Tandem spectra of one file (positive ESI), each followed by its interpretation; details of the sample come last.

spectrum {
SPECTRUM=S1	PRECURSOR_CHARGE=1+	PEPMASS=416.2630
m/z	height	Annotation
58.065	0.231
81.070	0.172	C6H9+
86.096	0.245
123.117	0.507	C9H15+
159.065	0.214	C7H11O4+
159.117	0.242	C12H15+
187.148	0.226	C14H19+
201.164	0.298	C15H21+
216.123	1.000	C10H18NO4+
217.085	0.175	C13H13O3+ (C8H25NO4 lost)
247.169	0.265
327.195	0.194	C21H27O3+ (H11NO4 lost)
345.205	0.323	C21H29O4+ (H9NO3 lost)
363.216	0.166	C21H31O5+ (2 H2O + NH3 lost)
}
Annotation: Best ion formula, uncertain: C21H38NO7+. RT = 3.5 min

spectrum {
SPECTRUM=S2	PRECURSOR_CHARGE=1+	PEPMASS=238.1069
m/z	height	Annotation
82.065	0.088	C5H8N+ (C7H8O4 lost)
122.060	0.171	C7H8NO+ (C5H8O3 lost)
146.096	0.088	C10H12N+ (C2H4O4 lost)
148.112	0.100	C10H14N+ (C2H2O4 lost)
153.091	0.089	C9H13O2+ (C3H3NO2 lost)
164.107	0.501	C10H14NO+ (C2H2O3 lost)
177.081	0.126
191.097	0.112
192.101	0.187	C11H14NO2+ (CH2O2 lost)
197.081	0.237	C10H13O4+ (C2H3N lost)
198.112	1.000
210.112	0.135	C11H16NO3+ (CO lost)
219.091	0.475
238.107	0.151	C12H16NO4+ (precursor)
}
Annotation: Best ion formula, uncertain: C12H16NO4+. RT = 3.5 min

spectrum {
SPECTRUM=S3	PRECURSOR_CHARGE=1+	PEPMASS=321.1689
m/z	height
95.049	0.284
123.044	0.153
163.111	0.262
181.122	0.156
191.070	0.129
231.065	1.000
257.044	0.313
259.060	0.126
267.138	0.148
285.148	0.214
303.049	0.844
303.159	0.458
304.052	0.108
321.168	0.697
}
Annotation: Ion C18H25O5+, likely [M+H]+ of C18H24O5; structure open. RT = 3.5 min

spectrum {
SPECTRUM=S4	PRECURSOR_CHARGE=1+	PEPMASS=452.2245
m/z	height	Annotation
84.081	0.558	C5H10N+
110.096	0.040
123.117	0.173	C9H15+
163.072	0.045	C8H12NaO2+
166.159	0.312	C11H20N+
239.125	0.041	C11H20NaO4+
298.201	1.000	C16H28NO4+ (C5H7NaO4 lost)
299.204	0.111
452.228	0.382	C21H35NNaO8+ (precursor)
}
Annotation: Tentatively COC(=O)CCC(=O)OCCN1C(C)(C)CC(OC(=O)CCC(=O)OC)CC1(C)C (C21H35NO8, [M+Na]+). RT = 3.4 min.
Ranked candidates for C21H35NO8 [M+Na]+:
  COC(=O)CCC(=O)OCCN1C(C)(C)CC(OC(=O)CCC(=O)OC)CC1(C)C 0.52
  none of these 0.48

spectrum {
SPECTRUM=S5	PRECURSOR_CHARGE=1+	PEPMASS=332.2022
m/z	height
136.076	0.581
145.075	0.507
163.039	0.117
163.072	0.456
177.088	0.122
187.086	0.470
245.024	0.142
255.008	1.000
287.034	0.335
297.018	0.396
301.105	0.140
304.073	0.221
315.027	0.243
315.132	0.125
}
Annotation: By mass alone: 136.076 C8H10NO+. Possible markers: 136.076 (tyrosine immonium). Formula: undetermined. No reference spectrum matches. RT = 3.4 min

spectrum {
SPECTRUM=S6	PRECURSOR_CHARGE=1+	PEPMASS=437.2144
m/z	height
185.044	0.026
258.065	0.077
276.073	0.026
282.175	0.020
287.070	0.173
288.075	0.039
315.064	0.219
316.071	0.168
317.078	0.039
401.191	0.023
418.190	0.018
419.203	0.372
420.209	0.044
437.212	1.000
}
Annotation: Ion C21H34NaO8+, likely [M+Na]+ of C21H34O8; structure open. RT = 3.4 min

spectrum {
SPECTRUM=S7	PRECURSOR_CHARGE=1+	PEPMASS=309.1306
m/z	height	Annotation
81.070	0.417	C6H9+
95.085	0.095	C7H11+
99.080	0.648	C6H11O+
120.057	0.156	C8H8O+•
123.044	0.299	C7H7O2+ (C7H15NaO4 lost)
123.080	0.087	C8H11O+ (C6H11NaO5 lost)
123.117	0.094	C9H15+ (C5H7NaO6 lost)
167.033	0.117	C8H7O4+ (C6H15NaO2 lost)
169.049	0.168	C8H9O4+ (C6H13NaO2 lost)
242.096	0.131
258.065	0.376
276.075	0.109
286.086	0.747
309.130	1.000	C14H22NaO6+ (precursor)
}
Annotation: Best ion formula, uncertain: C14H22NaO6+. This scan alone may not settle the call. RT = 3.4 min

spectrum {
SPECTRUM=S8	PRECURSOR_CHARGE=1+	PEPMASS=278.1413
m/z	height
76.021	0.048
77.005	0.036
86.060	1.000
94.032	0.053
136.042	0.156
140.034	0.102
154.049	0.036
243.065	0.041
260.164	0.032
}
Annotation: Candidate ion formulas, none certain: C12H24NO4S+, score 0.62. Top candidate: [M+H]+ of C12H23NO4S. Assuming C12H24NO4S+: fragment formulas: 140.034 C6H6NO3+, 136.042 C4H10NO2S+, 94.032 C2H8NOS+, 86.060 C4H8NO+, 76.021 C2H6NS+. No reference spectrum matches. RT = 3.4 min

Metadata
Organism or sample type: Alternaria
Mass spectrometer: Q Exactive
Sample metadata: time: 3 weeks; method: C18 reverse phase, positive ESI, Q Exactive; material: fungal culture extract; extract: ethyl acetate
Data set: Chemical and Genetic Fungal Diversity
